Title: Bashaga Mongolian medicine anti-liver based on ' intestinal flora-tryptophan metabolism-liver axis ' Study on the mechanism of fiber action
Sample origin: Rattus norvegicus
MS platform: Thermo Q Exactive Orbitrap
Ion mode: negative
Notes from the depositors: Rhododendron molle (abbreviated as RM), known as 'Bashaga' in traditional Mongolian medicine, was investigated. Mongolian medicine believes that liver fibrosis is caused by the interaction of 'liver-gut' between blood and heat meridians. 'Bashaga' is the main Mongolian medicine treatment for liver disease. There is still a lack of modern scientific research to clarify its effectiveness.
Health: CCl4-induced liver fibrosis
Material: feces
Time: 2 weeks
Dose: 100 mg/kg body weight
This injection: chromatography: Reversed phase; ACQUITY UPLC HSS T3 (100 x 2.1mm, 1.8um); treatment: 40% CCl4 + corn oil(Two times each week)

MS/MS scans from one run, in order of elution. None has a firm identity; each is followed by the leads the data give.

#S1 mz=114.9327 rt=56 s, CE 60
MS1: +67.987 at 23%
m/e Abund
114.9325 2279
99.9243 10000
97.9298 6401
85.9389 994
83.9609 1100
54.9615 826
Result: Likely inorganic or metal-containing ion. Confidence 0.65.

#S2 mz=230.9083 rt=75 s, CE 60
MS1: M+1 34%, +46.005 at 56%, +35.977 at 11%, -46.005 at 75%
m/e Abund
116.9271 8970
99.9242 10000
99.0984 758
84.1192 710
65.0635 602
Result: Likely inorganic or metal-containing ion. Confidence 0.65.

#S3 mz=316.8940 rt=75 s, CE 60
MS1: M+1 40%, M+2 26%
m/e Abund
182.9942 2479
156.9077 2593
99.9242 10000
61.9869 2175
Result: Likely inorganic or metal-containing ion. Confidence 0.65.

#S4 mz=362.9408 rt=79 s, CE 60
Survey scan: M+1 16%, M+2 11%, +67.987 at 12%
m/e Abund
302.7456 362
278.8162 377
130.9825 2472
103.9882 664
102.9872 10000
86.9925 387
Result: Likely inorganic or metal-containing ion. Confidence 0.80.

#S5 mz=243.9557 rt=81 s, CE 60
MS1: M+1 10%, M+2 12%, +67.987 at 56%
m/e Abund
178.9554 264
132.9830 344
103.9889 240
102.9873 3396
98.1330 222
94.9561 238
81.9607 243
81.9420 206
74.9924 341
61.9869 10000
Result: Likely inorganic or metal-containing ion. Confidence 0.65.

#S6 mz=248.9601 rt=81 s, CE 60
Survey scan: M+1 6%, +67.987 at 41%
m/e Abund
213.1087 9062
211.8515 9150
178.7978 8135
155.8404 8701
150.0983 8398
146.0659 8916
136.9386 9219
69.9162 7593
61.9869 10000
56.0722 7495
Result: Likely inorganic or metal-containing ion. Confidence 0.65.

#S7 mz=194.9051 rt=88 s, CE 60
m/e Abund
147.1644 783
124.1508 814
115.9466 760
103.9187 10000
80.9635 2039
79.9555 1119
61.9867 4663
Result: Likely inorganic or metal-containing ion. Confidence 0.65.

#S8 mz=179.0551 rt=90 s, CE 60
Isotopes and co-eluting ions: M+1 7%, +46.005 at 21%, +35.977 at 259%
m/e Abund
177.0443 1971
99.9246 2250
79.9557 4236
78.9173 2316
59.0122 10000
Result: Likely inorganic or metal-containing ion. A better scan would help confirm this. Confidence 0.78.

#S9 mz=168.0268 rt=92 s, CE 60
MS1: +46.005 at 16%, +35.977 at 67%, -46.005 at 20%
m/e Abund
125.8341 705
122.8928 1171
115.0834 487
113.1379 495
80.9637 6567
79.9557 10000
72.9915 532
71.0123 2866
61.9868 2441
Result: Likely inorganic or metal-containing ion. Confidence 0.80.

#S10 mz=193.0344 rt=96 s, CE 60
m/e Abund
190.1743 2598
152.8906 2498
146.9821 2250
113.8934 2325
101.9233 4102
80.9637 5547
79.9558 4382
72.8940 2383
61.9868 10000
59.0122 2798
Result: Likely inorganic or metal-containing ion. Confidence 0.65.

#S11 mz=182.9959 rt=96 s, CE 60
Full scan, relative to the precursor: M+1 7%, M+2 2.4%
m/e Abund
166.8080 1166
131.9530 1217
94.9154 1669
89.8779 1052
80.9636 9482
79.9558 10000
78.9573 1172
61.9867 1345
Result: Likely inorganic or metal-containing ion. Confidence 0.80.

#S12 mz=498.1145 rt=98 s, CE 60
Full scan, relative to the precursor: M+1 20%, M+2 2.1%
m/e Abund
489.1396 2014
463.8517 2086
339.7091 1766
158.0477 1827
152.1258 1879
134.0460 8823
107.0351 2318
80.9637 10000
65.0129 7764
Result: Fragments with one fitting formula: 158.0477 C7H4N5-, 107.0351 C3H7O4-. Formula: undetermined. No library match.

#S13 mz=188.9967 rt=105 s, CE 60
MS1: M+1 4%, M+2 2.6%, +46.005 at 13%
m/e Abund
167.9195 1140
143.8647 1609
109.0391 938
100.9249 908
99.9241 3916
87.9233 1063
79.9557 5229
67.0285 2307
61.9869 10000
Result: Likely inorganic or metal-containing ion. Confidence 0.80.

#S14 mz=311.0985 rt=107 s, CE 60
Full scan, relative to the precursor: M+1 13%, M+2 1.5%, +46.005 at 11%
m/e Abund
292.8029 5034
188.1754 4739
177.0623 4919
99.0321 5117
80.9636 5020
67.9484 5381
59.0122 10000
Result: Tentative composition C11H19O10-. A better scan would help confirm this. Much of the strong signal is not assigned to this ion.

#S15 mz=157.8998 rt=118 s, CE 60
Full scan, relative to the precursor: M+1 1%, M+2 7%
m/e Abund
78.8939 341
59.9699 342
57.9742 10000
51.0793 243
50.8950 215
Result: Likely inorganic or metal-containing ion. Confidence 0.65.

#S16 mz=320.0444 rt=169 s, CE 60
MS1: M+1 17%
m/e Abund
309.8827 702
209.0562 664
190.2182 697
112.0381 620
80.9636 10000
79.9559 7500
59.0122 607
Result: Likely inorganic or metal-containing ion. Confidence 0.65.

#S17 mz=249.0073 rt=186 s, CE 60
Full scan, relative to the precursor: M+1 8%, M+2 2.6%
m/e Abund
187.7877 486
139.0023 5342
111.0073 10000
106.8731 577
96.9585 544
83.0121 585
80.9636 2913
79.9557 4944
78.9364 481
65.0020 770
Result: Likely formula C8H10O7S ([M-H]-, ion C8H9O7S-).

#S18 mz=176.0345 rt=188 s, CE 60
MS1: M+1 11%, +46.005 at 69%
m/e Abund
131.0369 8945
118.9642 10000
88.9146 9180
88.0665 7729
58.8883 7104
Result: Likely inorganic or metal-containing ion. Confidence 0.65.

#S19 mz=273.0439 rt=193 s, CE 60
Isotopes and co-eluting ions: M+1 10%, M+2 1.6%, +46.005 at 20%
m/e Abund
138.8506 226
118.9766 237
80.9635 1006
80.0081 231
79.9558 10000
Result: Likely inorganic or metal-containing ion. Confidence 0.65.

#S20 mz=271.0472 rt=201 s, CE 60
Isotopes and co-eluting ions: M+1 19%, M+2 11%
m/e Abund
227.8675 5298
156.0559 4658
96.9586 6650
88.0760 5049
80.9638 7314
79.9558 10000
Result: Likely inorganic or metal-containing ion. Confidence 0.65.

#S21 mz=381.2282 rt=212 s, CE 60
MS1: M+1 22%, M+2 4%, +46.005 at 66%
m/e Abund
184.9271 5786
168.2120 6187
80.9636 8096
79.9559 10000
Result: Tentative composition C21H33O6-. Much of the strong signal is not assigned to this ion.

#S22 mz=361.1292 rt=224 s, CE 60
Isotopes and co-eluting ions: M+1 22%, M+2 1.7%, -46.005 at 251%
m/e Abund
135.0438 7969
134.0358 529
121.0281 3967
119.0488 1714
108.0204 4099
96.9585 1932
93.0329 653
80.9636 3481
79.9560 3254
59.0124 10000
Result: Tentative composition C19H21O7-. Another ion of the same compound would help confirm this. Much of the strong signal is not assigned to this ion.

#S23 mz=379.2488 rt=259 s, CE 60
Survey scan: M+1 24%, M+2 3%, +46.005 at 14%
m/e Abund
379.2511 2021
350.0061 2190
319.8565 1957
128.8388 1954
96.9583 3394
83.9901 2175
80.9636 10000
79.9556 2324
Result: Tentative composition C22H35O5-. Much of the strong signal is not assigned to this ion.

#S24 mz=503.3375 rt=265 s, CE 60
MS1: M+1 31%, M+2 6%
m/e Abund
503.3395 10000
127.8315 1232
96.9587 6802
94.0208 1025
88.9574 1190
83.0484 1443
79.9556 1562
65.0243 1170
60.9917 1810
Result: Tentative composition C30H47O6-. Much of the strong signal is not assigned to this ion.

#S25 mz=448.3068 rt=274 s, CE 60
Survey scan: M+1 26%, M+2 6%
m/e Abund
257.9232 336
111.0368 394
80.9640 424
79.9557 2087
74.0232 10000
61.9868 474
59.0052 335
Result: Tentative composition C26H42NO5-. A better scan would help confirm this. Much of the strong signal is not assigned to this ion.

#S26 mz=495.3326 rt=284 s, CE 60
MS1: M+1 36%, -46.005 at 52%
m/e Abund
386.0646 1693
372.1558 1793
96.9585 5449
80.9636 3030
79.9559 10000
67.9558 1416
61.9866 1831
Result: Tentative composition C28H47O7-. Another ion of the same compound would help confirm this. Much of the strong signal is not assigned to this ion.

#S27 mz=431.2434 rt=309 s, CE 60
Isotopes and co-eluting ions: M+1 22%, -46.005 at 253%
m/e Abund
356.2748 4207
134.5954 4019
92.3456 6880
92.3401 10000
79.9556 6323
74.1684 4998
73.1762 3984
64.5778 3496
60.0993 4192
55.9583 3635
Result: Tentative composition C25H35O6-. Another ion of the same compound would help confirm this. Much of the strong signal is not assigned to this ion.

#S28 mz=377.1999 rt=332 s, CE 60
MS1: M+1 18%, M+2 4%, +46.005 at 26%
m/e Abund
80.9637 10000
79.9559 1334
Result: Ion formula C18H33O6S-; adduct and structure open. A better scan would help confirm this. Much of the strong signal is not assigned to this ion.

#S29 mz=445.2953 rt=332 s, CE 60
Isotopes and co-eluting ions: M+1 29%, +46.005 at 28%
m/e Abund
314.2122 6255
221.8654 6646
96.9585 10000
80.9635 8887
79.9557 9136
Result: Tentative composition C27H41O5-. Much of the strong signal is not assigned to this ion.

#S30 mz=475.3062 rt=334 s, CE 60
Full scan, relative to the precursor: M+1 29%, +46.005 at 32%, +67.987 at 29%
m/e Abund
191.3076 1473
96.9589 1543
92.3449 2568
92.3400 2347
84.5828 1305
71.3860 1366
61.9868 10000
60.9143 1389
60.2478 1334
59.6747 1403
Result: Tentative composition C28H43O6-. Much of the strong signal is not assigned to this ion.

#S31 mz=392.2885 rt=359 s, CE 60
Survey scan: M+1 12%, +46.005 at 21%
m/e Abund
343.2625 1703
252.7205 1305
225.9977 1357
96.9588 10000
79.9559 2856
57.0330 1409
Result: Tentative composition C24H39O4-. What was isolated is the M+1 isotope of that ion.

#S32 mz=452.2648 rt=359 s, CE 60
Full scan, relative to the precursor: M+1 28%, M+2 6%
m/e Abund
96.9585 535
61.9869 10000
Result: Tentative composition C24H38NO7-.

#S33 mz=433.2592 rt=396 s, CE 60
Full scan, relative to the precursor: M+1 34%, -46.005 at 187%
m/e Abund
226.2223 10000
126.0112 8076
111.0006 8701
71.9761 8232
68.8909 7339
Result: Tentative composition C25H37O6-. Much of the strong signal is not assigned to this ion.

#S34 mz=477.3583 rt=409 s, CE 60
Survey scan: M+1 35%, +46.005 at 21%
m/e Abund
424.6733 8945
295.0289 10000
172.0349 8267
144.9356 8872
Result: Tentative composition C29H49O5-. Much of the strong signal is not assigned to this ion.
